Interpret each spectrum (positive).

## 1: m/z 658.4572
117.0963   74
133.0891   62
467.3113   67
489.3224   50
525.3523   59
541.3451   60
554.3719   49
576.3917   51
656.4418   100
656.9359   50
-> Tentative composition C35H64NO10+. Retention time: 728 s.

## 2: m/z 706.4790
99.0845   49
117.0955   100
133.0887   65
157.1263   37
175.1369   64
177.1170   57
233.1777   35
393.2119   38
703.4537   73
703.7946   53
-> Tentative composition C36H68NO12+. The call may need more than this one scan. Retention time: 535 s.

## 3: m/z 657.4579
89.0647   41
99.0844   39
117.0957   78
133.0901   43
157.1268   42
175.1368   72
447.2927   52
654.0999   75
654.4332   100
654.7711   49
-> Tentative composition C34H66NaO10+. The call may need more than this one scan. Some main peaks are unassigned, so the spectrum may be mixed. Retention time: 569 s.

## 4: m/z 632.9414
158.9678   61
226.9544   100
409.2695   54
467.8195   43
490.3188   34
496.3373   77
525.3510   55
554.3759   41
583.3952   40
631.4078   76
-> Likely inorganic or metal-containing ion. This scan alone may not settle the call. Confidence 0.68. Retention time: 713 s.

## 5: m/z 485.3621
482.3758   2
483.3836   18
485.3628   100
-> Ion formula C29H50NaO4+; adduct and structure open. This ion alone may not settle the call. Retention time: 497 s.

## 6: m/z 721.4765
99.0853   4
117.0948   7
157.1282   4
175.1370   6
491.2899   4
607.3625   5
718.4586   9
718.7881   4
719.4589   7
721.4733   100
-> No formula scored well. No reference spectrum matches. Retention time: 513 s.

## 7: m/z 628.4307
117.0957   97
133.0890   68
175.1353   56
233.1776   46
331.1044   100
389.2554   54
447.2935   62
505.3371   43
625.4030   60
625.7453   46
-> Likely siloxane background ion. This scan alone may not settle the call. Confidence 0.93. Retention time: 533 s.

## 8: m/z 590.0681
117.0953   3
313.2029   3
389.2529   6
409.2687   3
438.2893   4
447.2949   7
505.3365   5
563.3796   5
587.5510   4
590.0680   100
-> Likely inorganic or metal-containing ion. This scan alone may not settle the call. Confidence 0.78. Retention time: 602 s.

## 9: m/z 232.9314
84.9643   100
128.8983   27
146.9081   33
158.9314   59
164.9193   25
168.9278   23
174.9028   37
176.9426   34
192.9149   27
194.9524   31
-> Likely inorganic or metal-containing ion. Confidence 0.80. Retention time: 746 s.

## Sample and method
Source: Mus musculus
Mass spectrometer: impact
Preparation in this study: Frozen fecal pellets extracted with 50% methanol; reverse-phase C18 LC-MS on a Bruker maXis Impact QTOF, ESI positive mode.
Run details: latitude and longitude as deposited: 32.84 N, 117.26 W; time: day 21 post-infection; infection phase: post; health: Chagas disease (infected); treatment: Trypanosoma cruzi infection (CL+Luc); extract: 50% methanol; method: LC-MS C18 positive ESI, maXis Impact; material: feces
Tags: Chagas, fecal, Trypanosoma cruzi
